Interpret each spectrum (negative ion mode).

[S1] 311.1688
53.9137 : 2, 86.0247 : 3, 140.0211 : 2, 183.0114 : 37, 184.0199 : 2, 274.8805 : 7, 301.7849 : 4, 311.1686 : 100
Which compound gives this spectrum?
Tentatively C11-LAS, CCCCCCC(CCCC)c1ccc(S(=O)(=O)O)cc1 or a related isomer (C17H28O3S, [M-H]-). Estimated probability 0.65. RT 7.2 min. CE 40.
Possible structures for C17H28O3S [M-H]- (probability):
  C11-LAS, CCCCCCC(CCCC)c1ccc(S(=O)(=O)O)cc1: 0.44
  4-undecan-3-ylbenzenesulfonic acid, CCCCCCCCC(CC)c1ccc(S(=O)(=O)O)cc1: 0.10
  4-undecylbenzenesulfonic acid, CCCCCCCCCCCc1ccc(S(=O)(=O)O)cc1: 0.06
  not listed: 0.40
Annotated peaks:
  m/z 311.1686 C17H27O3S- (precursor)
  m/z 183.0114 C8H7O3S-

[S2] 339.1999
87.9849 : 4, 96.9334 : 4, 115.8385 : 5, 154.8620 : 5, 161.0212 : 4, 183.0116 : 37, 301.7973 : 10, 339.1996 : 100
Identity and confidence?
Tentative composition C19H31O3S-. Estimated probability 0.54. RT 7.2 min. CE 40.
Possible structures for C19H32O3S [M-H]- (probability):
  4-tridecan-3-ylbenzenesulfonic acid, CCCCCCCCCCC(CC)c1ccc(S(=O)(=O)O)cc1: 0.10
  not listed: 0.90
Annotated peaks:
  m/z 339.1996 C19H31O3S- (precursor)
  m/z 183.0116 C8H7O3S-

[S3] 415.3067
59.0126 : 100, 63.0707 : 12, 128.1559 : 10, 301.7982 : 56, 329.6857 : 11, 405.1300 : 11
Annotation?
Tentative composition C23H43O6-. A better scan would help confirm this. RT 7.2 min. CE 40.

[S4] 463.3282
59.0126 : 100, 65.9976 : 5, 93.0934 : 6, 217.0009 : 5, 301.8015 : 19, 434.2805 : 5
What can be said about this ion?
Tentative composition C24H47O8-. A better scan would help confirm this. RT 7.2 min. CE 40.

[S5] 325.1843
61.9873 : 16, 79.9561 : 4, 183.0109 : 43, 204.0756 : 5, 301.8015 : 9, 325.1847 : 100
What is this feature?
Tentative composition C18H29O3S-. A better scan would help confirm this. RT 7.2 min. CE 40.

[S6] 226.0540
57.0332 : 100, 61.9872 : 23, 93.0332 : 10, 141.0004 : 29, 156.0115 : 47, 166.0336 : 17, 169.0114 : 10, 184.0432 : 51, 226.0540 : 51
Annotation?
Composition C10H12NO3S-; not identified further. A better scan would help confirm this. RT 7.2 min. CE 40.

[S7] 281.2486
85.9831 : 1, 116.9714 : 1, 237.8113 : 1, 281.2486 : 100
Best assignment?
Tentative composition C18H33O2-. RT 7.2 min. CE 40.

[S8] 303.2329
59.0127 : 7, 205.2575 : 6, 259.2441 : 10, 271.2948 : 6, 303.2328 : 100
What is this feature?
C20H31O2-; most likely C20H32O2 as [M-H]-. No structure assigned. RT 7.2 min. CE 40.

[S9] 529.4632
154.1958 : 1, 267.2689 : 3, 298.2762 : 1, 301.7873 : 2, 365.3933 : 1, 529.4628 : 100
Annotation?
Tentative composition C35H61O3-. RT 7.2 min. CE 40.

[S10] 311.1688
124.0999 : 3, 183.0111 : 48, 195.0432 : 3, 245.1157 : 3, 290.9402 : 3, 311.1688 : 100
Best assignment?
Composition C17H27O3S-; not identified further. A better scan would help confirm this. RT 7.2 min. CE 40.

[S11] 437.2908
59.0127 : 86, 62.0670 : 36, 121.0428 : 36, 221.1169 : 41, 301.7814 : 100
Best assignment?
Tentative composition C25H41O6-. Some main peaks are unassigned, so the spectrum may be mixed. RT 7.2 min. CE 40.

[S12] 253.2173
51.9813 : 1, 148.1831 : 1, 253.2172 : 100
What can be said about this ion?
Composition C16H29O2-; not identified further. A better scan would help confirm this. RT 7.2 min. CE 40.

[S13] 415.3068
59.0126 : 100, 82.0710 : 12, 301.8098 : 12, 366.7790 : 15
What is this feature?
Tentative composition C23H43O6-. RT 7.2 min. CE 40.

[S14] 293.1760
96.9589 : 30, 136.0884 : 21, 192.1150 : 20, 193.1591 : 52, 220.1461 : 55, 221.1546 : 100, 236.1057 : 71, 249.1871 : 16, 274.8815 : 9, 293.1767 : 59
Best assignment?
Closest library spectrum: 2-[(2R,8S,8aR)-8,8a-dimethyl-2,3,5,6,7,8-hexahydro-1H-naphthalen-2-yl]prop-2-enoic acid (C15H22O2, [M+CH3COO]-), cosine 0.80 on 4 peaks; too weak to name it. Ranked ion formulas (unconfirmed): C17H25O4- (56% of fragment height). Under C17H25O4-: main product ions: 221.1546 C14H21O2-, 193.1591 C13H21O-. Precursor loses CO2 to 249.1871. RT 7.2 min. CE 40.

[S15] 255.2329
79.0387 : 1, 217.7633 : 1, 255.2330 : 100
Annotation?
Tentative composition C16H31O2-. A better scan would help confirm this. RT 7.3 min. CE 40.

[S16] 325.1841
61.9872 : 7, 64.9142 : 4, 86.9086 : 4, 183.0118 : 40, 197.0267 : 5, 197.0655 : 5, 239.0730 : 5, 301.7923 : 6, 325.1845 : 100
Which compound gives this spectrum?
Tentative composition C18H29O3S-. A better scan would help confirm this. Estimated probability 0.88. RT 7.3 min. CE 40.
Annotated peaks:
  m/z 325.1845 C18H29O3S- (precursor)
  m/z 183.0118 C8H7O3S-

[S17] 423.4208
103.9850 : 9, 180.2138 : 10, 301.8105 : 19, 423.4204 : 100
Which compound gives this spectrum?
Tentative composition C28H55O2-. RT 7.3 min. CE 40.

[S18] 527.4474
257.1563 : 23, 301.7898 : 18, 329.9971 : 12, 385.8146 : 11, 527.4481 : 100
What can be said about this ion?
Composition C35H59O3-; not identified further. A better scan would help confirm this. RT 7.3 min. CE 40.

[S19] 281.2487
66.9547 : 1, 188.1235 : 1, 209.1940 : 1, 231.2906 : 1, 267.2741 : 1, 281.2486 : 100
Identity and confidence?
Tentative composition C18H33O2-. RT 7.3 min. CE 40.

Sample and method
Mass spectrometer: Thermo Q Exactive HF hybrid Orbitrap
Study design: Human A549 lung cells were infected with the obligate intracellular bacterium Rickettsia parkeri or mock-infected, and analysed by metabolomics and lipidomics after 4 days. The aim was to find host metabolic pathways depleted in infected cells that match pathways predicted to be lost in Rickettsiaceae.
Run type: blank
Data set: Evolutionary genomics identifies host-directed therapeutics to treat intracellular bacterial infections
